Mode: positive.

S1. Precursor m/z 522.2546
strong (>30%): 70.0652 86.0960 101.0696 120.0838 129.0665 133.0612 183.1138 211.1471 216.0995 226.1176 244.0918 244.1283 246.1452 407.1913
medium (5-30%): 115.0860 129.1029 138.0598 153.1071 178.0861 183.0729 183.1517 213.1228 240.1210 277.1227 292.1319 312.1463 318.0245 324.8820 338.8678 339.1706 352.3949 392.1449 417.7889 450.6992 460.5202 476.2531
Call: Small ions: 115.0860 C5H11N2O+, 86.0960 C5H12N+, 70.0652 C4H8N+. tR 3.4 min.

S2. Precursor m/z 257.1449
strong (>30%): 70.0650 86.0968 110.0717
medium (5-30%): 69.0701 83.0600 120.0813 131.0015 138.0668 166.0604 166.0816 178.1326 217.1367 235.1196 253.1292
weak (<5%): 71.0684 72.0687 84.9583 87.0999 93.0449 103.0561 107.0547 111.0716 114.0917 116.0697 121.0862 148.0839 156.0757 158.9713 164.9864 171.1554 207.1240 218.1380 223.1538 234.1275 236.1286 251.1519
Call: Small ions: 120.0813 C8H10N+, 86.0968 C5H12N+, 70.0650 C4H8N+. tR 3.6 min.

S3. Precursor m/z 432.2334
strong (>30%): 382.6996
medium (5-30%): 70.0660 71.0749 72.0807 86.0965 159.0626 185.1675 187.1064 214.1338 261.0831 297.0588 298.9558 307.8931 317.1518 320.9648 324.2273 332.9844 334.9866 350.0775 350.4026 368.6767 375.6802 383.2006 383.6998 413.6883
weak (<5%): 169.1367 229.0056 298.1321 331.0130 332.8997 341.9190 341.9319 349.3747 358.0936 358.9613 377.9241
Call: Small ions: 86.0965 C5H12N+, 72.0807 C4H10N+, 70.0660 C4H8N+. tR 3.7 min.

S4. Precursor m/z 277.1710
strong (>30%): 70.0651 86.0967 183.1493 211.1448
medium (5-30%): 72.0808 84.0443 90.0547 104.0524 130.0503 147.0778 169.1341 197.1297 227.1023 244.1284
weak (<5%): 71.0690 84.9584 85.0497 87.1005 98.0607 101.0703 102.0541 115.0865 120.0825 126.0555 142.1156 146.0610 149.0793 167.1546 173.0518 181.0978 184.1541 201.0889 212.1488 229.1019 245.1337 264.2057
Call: Small ions: 90.0547 C3H8NO2+, 86.0967 C5H12N+, 84.0443 C4H6NO+, 72.0808 C4H10N+, 70.0651 C4H8N+. tR 3.6 min.

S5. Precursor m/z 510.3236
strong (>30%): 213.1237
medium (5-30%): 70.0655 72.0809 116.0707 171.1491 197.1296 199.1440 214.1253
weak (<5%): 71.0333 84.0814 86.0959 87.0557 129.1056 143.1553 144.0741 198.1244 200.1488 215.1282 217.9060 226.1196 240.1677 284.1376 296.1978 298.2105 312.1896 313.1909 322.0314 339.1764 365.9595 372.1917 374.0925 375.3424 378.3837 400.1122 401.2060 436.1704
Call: Small ions: 116.0707 C5H10NO2+, 72.0809 C4H10N+, 70.0655 C4H8N+. tR 3.7 min.

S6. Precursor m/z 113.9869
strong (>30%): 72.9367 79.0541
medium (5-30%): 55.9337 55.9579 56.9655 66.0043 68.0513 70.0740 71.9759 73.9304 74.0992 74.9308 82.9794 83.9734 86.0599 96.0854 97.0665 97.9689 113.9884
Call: Precursor loses C2H2O to 71.9759. tR 3.4 min.

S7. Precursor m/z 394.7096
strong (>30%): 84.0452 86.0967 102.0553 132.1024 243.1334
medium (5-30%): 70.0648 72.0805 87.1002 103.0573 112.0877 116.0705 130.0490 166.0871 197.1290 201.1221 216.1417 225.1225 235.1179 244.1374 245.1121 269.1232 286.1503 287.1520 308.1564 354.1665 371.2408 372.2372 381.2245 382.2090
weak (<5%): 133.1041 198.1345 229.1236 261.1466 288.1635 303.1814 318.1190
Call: Small ions: 116.0705 C5H10NO2+, 102.0553 C4H8NO2+, 86.0967 C5H12N+, 84.0452 C4H6NO+, 72.0805 C4H10N+, 70.0648 C4H8N+. tR 3.7 min.

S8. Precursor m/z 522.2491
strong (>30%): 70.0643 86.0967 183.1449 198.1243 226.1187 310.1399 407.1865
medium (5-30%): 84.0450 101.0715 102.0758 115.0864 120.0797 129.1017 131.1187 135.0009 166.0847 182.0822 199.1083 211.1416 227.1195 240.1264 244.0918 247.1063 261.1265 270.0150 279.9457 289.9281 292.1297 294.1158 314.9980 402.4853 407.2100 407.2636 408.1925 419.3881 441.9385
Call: Small ions: 115.0864 C5H11N2O+, 101.0715 C4H9N2O+, 86.0967 C5H12N+, 84.0450 C4H6NO+, 70.0643 C4H8N+. tR 3.5 min.

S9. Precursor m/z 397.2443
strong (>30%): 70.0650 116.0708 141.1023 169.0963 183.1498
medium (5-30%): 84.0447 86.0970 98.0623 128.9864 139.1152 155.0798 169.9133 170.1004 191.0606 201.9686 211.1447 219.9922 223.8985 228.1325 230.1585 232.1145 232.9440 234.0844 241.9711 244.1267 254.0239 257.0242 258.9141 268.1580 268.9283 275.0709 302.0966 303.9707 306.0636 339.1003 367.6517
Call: Best ion formula, uncertain: C19H33N4O5+. Much of the strong signal is not assigned to this ion. tR 3.4 min.

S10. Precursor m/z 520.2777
strong (>30%): 70.0657 [C4H8N+] 183.1557 226.1180 [C10H16N3O3+] 292.1280 407.1931 [C19H27N4O6+]
medium (5-30%): 72.0804 [C4H10N+] 84.0799 86.0963 [C5H12N+] 101.0715 [C4H9N2O+] 128.1086 129.1042 136.0768 [C8H10NO+] 157.0847 182.0774 [C4H12N3O5+] 183.1117 [C7H13N5O+•] 198.1247 [C9H16N3O2+] 211.1423 [C9H17N5O+•] 244.1310 [C10H18N3O4+] 271.9922 286.9532 293.1255 [C13H17N4O4+] 311.1408 [C18H19N2O3+] 321.1927 336.0988 339.1939 [C17H27N2O5+] 339.9056 341.9115 365.4233 365.9176 373.1679 390.0876 390.1640 391.1668 [C23H23N2O4+] 408.1958 411.4854 520.2788 [precursor]
Call: Best ion formula, uncertain: C25H38N5O7+. tR 3.5 min.
Structure candidates for C25H37N5O7 [M+H]+, most likely first: 4% CCC(C)C(NC(=O)C(Cc1ccc(O)cc1)NC(=O)C(CCC(N)=O)NC(=O)C1CCCN1)C(=O)O (in silico); 3% CC(C)CC(NC(=O)C(Cc1ccc(O)cc1)NC(=O)C1CCCN1C(=O)CNC(=O)C(C)N)C(=O)O; 3% CCC(C)C(N)C(=O)N1CCCC1C(=O)NC(CCC(N)=O)C(=O)NC(Cc1ccc(O)cc1)C(=O)O (in silico); 90% something else

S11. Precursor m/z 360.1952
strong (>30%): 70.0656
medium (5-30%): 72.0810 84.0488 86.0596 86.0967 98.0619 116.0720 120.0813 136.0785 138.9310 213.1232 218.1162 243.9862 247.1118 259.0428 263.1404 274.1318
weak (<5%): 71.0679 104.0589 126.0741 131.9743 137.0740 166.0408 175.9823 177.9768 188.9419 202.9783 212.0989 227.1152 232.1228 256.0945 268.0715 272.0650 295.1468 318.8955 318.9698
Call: Small ions: 120.0813 C8H10N+, 116.0720 C5H10NO2+, 86.0967 C5H12N+, 86.0596 C4H8NO+, 72.0810 C4H10N+, 70.0656 C4H8N+. Candidate ion formulas, none certain: C16H30N3O4S+ (65% of fragment height). tR 3.6 min.

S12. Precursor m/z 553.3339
strong (>30%): 244.1295 [C10H18N3O4+]
medium (5-30%): 70.0652 [C4H8N+] 72.0811 [C4H10N+] 147.0766 [C5H11N2O3+] 183.1500 [C10H19N2O+] 211.1443 [C11H19N2O2+] 245.1326
weak (<5%): 86.0962 130.0500 169.1341 197.1284 212.1480 213.1235 226.1188 227.1033 246.1327 292.2030 310.2145 [C16H28N3O3+] 343.1978 440.2491 553.3314 [precursor]
Call: [M+H]+ of C26H44N6O7; a weak lead is CC(C)CC(N)C(=O)N1CCCC1C(=O)NC(C(=O)N1CCCC1C(=O)NC(CCC(N)=O)C(=O)O)C(C)C or something close to it. tR 3.6 min.
Structure candidates for C26H44N6O7 [M+H]+, most likely first: 53% CC(C)CC(N)C(=O)N1CCCC1C(=O)NC(C(=O)N1CCCC1C(=O)NC(CCC(N)=O)C(=O)O)C(C)C; 47% something else

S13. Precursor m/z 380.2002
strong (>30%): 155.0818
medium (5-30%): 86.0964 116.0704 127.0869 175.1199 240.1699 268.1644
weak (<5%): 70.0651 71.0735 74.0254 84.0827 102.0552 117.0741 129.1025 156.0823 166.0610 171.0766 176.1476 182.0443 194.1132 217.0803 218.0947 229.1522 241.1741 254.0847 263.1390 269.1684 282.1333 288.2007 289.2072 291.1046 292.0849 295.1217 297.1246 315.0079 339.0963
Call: Small ions: 116.0704 C5H10NO2+, 86.0964 C5H12N+. Candidate ion formulas, none certain: C19H30N3O3S+ (85% of fragment height). tR 3.5 min.

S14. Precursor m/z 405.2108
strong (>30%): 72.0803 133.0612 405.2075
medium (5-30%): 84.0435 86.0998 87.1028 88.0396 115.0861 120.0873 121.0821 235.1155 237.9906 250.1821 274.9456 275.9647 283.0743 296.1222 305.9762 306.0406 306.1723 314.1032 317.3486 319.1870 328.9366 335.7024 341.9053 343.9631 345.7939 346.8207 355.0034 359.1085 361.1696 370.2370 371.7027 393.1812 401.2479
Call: Small ions: 115.0861 C5H11N2O+, 88.0396 C3H6NO2+, 72.0803 C4H10N+. tR 3.5 min.

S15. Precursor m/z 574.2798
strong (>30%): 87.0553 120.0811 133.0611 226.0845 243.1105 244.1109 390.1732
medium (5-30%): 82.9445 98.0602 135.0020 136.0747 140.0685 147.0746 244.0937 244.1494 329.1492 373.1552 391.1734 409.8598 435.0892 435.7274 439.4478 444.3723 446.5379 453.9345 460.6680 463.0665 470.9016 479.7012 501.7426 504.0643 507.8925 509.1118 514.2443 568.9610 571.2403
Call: Small ions: 120.0811 C8H10N+, 87.0553 C3H7N2O+. tR 3.6 min.

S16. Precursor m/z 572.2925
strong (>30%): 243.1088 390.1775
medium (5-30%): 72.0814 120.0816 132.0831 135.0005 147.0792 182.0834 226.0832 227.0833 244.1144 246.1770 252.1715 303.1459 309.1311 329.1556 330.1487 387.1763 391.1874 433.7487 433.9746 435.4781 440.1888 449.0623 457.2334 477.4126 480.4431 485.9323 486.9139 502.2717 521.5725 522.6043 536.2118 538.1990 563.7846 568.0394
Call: Small ions: 120.0816 C8H10N+, 72.0814 C4H10N+. tR 3.6 min.

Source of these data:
Organism or sample type: Penicillium camemberti
Instrument: impact
Preparation in this study: Fungi grown alone on cheese curd agar; UPLC C18 gradient 10-100% acetonitrile over 12 min, held at 100% for 2 min; MS2 on qTOF (Bruker impact).
Study design: Cheese-rind fungi were grown alone as monocultures on cheese curd agar and profiled by MS2 metabolomics. The design compares the metabolite profiles of different fungal species and strains, with a methanol blank run alongside.
Medium: cheese curd agar
Treatment: monoculture (no partner)
Strain: SAM3
Dataset: Fungi IKproject pooledbiologicalreplicates MS2
Repository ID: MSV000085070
